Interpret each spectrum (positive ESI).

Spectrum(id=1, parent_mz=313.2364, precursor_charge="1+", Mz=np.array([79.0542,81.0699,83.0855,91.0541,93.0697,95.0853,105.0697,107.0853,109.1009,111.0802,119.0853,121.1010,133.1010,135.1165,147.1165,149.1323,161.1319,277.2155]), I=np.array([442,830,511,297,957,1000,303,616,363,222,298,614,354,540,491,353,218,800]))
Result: Neutral losses: 2 H2O to 277.2155. Fragments: 277.2155 C18H29O2+, 95.0853 C7H11+, 93.0697 C7H9+, 81.0699 C6H9+. Tentatively the lipid FA 18:1;O3 (C18H34O5, [M+H-H2O]+). Retention time: 4.2 min.

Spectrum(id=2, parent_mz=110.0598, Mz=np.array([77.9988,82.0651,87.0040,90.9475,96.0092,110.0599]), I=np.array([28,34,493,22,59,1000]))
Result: Ion formula probably C6H8NO+. Retention time: 4.8 min.

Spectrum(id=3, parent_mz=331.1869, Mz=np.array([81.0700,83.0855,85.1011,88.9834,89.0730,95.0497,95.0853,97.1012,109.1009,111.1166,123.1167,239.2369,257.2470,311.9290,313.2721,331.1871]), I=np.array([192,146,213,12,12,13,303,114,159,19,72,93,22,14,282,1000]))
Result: Ion formula probably C18H28NaO4+. Another ion of the same compound would help confirm this. Retention time: 5.0 min.

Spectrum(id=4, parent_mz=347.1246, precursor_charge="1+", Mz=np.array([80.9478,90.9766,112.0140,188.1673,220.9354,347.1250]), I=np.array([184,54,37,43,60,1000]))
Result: Ion formula probably C20H20NaO4+. Retention time: 5.1 min.

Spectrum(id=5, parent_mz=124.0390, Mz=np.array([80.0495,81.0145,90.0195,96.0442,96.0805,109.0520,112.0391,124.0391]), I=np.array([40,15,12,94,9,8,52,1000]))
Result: Neutral losses: CO to 96.0442, CO2 to 80.0495. Fragments: 96.0442 C5H6NO+, 80.0495 C5H6N+. C6H6NO2+; most likely C6H5NO2 as [M+H]+. No structure assigned. Class: Pyridines and derivatives. Retention time: 5.2 min.
Ranked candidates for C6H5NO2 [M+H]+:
nicotinic acid, O=C(O)c1cccnc1 (30%)
Isonicotinic acid, O=C(O)c1ccncc1 (5%)
1,4-dihydrofuro[3,4-b]pyrrol-6-one, O=C1OCc2cc[nH]c21 (5%)
none of these (60%)

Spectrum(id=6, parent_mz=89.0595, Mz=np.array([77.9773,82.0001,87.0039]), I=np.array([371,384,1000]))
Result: Ion formula probably C4H9O2+. Retention time: 5.4 min.

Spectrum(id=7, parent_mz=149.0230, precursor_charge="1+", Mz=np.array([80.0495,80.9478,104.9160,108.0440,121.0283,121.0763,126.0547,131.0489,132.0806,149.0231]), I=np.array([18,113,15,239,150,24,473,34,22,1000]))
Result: Neutral losses: CO to 121.0283. Ion formula C8H5O3+; adduct and structure open. This scan alone may not settle the call. Retention time: 5.5 min.

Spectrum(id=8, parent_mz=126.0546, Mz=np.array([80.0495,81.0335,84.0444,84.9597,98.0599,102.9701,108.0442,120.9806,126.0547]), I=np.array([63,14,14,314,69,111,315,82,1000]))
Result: Neutral losses: H2O to 108.0442, CO to 98.0599, CH2O2 to 80.0495. Ion formula C6H8NO2+; adduct and structure open. Retention time: 5.6 min.

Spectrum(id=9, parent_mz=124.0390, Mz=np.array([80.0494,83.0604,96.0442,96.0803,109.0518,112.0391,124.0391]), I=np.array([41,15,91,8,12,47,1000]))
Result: Neutral losses: CO to 96.0442, CO2 to 80.0494. Main product ions: 96.0442 C5H6NO+, 80.0494 C5H6N+. C6H6NO2+; most likely C6H5NO2 as [M+H]+. No structure assigned. Retention time: 6.5 min.

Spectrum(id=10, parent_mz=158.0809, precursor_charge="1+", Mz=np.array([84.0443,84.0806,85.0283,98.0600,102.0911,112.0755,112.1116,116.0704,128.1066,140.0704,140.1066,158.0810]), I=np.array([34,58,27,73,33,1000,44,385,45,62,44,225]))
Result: Neutral losses: C2H2O to 116.0704, CH2O2 to 112.0755. Peaks explained: 140.0704 C7H10NO2+, 116.0704 C5H10NO2+, 112.0755 C6H10NO+, 98.0600 C5H8NO+. [M+H]+ of C7H11NO3, probably N-acetylproline, CC(=O)N1CCCC1C(=O)O. Class: Carboxylic acids and derivatives. Retention time: 6.5 min.
Ranked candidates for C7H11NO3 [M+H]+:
N-acetylproline, CC(=O)N1CCCC1C(=O)O (90%)
none of these (10%)

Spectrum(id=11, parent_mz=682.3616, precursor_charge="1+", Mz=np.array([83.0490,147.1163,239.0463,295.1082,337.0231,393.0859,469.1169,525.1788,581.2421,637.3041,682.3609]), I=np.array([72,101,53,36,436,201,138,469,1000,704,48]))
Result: Neutral losses: C2H7N to 637.3041. Fragments with one fitting formula: 147.1163 C11H15+, 83.0490 C5H7O+. Retention time: 6.5 min.

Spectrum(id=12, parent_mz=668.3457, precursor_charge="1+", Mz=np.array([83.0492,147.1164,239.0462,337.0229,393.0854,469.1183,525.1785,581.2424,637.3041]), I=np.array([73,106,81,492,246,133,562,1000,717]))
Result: Neutral losses: CH5N to 637.3041. Fragments with one fitting formula: 147.1164 C11H15+, 83.0492 C5H7O+. Retention time: 6.5 min.

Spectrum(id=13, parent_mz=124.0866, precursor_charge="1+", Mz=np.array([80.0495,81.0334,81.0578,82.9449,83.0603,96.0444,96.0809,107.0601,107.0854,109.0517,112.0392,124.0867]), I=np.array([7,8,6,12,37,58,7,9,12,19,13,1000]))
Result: Neutral losses: NH3 to 107.0601. Ion formula C6H10N3+; adduct and structure open. This scan alone may not settle the call. Retention time: 7.5 min.

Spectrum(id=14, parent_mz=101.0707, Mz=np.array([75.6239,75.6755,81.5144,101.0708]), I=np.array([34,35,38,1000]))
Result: Ion formula probably C4H9N2O+. This scan alone may not settle the call. Retention time: 8.1 min.

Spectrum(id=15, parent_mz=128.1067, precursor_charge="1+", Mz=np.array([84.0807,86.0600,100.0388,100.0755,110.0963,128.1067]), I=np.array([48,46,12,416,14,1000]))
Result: Neutral losses: C2H4 to 100.0755, C3H6 to 86.0600. Ion formula C7H14NO+; adduct and structure open. This scan alone may not settle the call. Retention time: 8.4 min.

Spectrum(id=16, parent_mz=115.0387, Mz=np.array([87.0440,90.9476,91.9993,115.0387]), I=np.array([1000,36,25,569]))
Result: Neutral losses: CO to 87.0440. C5H7O3+; most likely C5H6O3 as [M+H]+. No structure assigned. Retention time: 10.0 min.
Ranked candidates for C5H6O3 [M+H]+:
2,3-dihydro-1,4-dioxepin-5-one, O=C1C=COCCO1 (10%)
2H-pyran-4,5-diol, OC1=CCOC=C1O (3%)
none of these (87%)

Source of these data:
Acquired on: Q Exactive
Study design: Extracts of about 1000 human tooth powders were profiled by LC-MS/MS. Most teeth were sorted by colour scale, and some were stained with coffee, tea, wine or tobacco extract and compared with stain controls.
Extract: methanol-water (1:1)
Run type: standard
Material: tea stain extract
Method: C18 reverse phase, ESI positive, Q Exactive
Title: phase2 1000 teeth
Keywords: Teeth, Stains
